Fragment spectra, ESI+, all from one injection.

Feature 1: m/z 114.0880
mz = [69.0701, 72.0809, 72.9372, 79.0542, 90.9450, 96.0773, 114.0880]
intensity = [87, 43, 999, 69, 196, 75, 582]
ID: Unknown. Eluted at 1.5 min.

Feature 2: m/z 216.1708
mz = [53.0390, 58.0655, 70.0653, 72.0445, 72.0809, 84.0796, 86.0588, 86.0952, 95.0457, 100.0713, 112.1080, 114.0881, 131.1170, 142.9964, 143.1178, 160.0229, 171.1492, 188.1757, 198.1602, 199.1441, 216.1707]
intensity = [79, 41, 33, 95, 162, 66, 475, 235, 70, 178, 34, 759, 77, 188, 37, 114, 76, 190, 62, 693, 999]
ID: Likely formula C10H21N3O2 ([M+H]+, ion C10H22N3O2+). Eluted at 1.5 min.
Candidates for C10H21N3O2 [M+H]+, with the chance of each: 0.38 N-(4-acetamidobutyl)-4-aminobutanamide, CC(=O)NCCCCNC(=O)CCCN; 0.62 something else
Peak formulas, by exact mass: 53.0390 C4H5+; 58.0655 C3H8N+; 70.0653 C4H8N+; 72.0445 C3H6NO+; 72.0809 C4H10N+; 84.0796 C5H10N+; 86.0588 C4H8NO+; 86.0952 C5H12N+; 131.1170 C6H15N2O+ loss of C4H7NO; 143.1178 C7H15N2O+ loss of C3H7NO; 171.1492 C9H19N2O+ loss of CH3NO; 188.1757 C9H22N3O+ loss of CO; 198.1602 C10H20N3O+ loss of H2O; 199.1441 C10H19N2O2+ loss of NH3; 216.1707 C10H22N3O2+ precursor

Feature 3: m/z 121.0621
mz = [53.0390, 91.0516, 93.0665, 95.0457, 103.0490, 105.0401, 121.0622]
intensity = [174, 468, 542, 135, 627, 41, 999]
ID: Neutral losses: CO to 93.0665, CH2O to 91.0516. Eluted at 1.5 min.

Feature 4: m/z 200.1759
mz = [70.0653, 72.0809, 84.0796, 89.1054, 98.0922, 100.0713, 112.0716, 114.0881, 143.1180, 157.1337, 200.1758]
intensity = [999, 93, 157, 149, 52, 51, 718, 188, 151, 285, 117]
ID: Ion formula probably C10H22N3O+. This spectrum alone may not be enough to confirm it. Eluted at 1.3 min.
Peak formulas, by exact mass: 70.0653 C4H8N+; 72.0809 C4H10N+; 84.0796 C5H10N+; 143.1180 C7H15N2O+ loss of C3H7N; 157.1337 C8H17N2O+ loss of C2H5N; 200.1758 C10H22N3O+ precursor

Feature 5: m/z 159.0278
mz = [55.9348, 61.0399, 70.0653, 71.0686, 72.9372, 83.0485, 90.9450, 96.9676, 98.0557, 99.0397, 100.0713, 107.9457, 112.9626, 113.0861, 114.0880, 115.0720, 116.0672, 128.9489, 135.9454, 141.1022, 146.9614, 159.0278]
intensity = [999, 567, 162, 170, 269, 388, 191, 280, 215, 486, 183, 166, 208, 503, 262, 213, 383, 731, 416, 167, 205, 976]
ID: Likely inorganic or metal-containing ion. A better scan would help confirm this. Eluted at 1.2 min.

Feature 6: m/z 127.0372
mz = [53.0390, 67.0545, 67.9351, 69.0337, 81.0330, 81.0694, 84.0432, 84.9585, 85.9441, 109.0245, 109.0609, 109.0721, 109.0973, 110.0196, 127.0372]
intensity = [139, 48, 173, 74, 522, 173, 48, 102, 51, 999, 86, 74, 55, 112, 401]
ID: Small ions: 81.0330 C5H5O+. Eluted at 1.4 min.

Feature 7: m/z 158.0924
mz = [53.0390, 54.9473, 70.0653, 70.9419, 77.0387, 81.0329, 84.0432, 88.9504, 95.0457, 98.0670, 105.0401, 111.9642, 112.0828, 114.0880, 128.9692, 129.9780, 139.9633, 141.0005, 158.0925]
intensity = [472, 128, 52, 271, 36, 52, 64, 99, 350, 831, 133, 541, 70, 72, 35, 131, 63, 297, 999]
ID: Ion formula probably C6H12N3O2+. A better scan would help confirm this. Some main peaks are unassigned, so the spectrum may be mixed. Eluted at 1.3 min.

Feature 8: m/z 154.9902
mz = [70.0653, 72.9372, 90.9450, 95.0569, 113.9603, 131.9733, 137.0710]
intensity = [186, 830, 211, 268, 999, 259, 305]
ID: Reads as iron adduct ion (FeC4H7N2O+). Eluted at 1.5 min.

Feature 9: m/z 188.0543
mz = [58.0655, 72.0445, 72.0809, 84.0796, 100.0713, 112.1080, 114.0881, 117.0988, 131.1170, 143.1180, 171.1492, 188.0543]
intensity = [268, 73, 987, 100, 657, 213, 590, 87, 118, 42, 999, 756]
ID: Ion formula C6H7N5NaO+; adduct and structure open. This ion alone may not settle the call. Some main peaks are unassigned, so the spectrum may be mixed. Eluted at 1.5 min.

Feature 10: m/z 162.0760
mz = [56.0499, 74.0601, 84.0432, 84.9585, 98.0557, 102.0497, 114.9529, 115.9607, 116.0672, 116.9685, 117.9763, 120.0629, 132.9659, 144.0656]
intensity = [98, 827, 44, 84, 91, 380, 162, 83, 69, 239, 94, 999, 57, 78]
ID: Ion formula probably C6H12NO4+. This spectrum alone may not be enough to confirm it. Some main peaks are unassigned, so the spectrum may be mixed. Eluted at 1.2 min.

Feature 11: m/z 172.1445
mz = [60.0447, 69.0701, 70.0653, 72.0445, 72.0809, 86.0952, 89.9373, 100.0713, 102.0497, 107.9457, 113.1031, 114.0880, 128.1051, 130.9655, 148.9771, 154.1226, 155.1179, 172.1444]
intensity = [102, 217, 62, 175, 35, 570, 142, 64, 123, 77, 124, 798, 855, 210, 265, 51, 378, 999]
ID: Ion formula probably C8H18N3O+. Some main peaks are unassigned, so the spectrum may be mixed. Eluted at 1.5 min.

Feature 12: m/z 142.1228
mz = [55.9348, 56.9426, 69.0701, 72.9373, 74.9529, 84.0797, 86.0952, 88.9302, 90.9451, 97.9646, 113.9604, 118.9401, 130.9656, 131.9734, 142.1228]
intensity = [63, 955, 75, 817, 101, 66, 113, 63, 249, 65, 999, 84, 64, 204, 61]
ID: Likely inorganic or metal-containing ion. Eluted at 1.6 min.

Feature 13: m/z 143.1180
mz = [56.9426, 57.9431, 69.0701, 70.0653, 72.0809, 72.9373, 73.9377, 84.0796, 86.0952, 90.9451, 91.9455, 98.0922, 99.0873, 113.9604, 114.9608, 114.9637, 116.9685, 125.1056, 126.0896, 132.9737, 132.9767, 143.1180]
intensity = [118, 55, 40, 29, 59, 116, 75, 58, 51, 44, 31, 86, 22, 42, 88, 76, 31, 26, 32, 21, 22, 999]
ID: Likely formula C7H14N2O ([M+H]+, ion C7H15N2O+). Eluted at 1.4 min.

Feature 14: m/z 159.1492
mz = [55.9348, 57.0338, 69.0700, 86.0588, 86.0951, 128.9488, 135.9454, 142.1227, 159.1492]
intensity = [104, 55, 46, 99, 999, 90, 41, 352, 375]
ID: Likely C3:0 Cadaverine, CCC(=O)NCCCCCN (C8H18N2O, [M+H]+). A better scan would help confirm this. Eluted at 1.5 min.
Candidates for C8H18N2O [M+H]+, with the chance of each: 0.78 C3:0 Cadaverine, CCC(=O)NCCCCCN; 0.22 something else
Peak formulas, by exact mass: 57.0338 C3H5O+; 69.0700 C5H9+ loss of C3H10N2O; 86.0588 C4H8NO+ (piece *CNC(=O)CC); 86.0951 C5H12N+ (piece *CCCCCN); 142.1227 C8H16NO+ loss of NH3; 159.1492 C8H19N2O+ precursor

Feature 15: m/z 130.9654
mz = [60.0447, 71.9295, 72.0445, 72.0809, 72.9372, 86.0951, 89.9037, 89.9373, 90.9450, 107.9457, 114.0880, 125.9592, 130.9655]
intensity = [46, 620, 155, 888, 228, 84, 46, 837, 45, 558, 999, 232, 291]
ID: Likely inorganic or metal-containing ion. Eluted at 1.3 min.

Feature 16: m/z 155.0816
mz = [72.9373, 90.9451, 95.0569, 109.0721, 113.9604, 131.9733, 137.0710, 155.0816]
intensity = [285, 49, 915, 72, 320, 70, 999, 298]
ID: Ion formula C7H11N2O2+; adduct and structure open. A better scan would help confirm this. Some main peaks are unassigned, so the spectrum may be mixed. Eluted at 1.4 min.

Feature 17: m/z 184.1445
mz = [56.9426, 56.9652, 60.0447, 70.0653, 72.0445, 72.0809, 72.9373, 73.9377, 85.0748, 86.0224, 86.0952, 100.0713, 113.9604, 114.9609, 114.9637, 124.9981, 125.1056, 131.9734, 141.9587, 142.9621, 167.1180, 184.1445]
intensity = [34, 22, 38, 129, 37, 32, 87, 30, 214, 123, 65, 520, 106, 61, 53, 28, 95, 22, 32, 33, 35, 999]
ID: Ion formula probably C9H18N3O+. This spectrum alone may not be enough to confirm it. Eluted at 1.3 min.

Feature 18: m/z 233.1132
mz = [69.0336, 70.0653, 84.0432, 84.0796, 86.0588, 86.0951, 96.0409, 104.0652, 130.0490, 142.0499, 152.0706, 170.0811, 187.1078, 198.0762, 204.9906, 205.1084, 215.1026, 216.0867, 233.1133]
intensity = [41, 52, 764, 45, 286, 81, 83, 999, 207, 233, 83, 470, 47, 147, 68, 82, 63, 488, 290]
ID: Ion formula C9H17N2O5+; adduct and structure open. Likely class: Carboxylic acids and derivatives. Eluted at 1.2 min.
Peak formulas, by exact mass: 69.0336 C4H5O+; 70.0653 C4H8N+; 84.0432 C4H6NO+; 84.0796 C5H10N+; 86.0588 C4H8NO+; 86.0951 C5H12N+; 130.0490 C5H8NO3+; 142.0499 C6H8NO3+ loss of C3H9NO2; 152.0706 C8H10NO2+ loss of CH7NO3; 170.0811 C8H12NO3+ loss of CH5NO2; 187.1078 C8H15N2O3+ loss of CH2O2; 198.0762 C9H12NO4+ loss of H2O + NH3; 215.1026 C9H15N2O4+ loss of H2O; 216.0867 C9H14NO5+ loss of NH3; 233.1133 C9H17N2O5+ precursor

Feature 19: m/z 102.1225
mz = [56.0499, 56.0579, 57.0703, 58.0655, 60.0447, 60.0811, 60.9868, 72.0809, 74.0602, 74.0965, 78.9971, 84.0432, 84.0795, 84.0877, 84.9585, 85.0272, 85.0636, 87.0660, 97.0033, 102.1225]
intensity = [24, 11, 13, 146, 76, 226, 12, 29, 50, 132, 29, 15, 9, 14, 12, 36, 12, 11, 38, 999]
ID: No annotation. Eluted at 1.4 min.

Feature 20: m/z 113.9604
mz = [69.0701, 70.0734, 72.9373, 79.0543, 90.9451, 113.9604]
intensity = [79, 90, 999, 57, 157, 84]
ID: Likely inorganic or metal-containing ion. Eluted at 1.5 min.

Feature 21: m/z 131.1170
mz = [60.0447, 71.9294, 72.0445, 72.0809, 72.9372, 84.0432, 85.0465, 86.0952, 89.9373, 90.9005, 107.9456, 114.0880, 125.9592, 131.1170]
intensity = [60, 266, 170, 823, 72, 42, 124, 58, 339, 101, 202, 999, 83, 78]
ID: Likely formula C6H14N2O ([M+H]+, ion C6H15N2O+). Eluted at 1.2 min.

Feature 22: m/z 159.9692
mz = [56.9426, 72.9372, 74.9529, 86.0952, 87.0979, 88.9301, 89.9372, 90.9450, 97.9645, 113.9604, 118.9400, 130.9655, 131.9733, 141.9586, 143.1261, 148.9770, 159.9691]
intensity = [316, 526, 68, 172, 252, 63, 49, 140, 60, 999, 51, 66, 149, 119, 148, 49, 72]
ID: Likely inorganic or metal-containing ion. Eluted at 1.5 min.

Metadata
Species: Caenorhabditis elegans
Acquired on: Q Exactive HF
Study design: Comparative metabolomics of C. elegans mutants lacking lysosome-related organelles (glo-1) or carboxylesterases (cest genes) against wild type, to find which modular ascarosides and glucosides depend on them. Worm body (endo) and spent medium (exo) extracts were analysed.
Genotype: cest-33 mutant
Method: positive ion mode
Material: spent medium (exo-metabolome)
Study: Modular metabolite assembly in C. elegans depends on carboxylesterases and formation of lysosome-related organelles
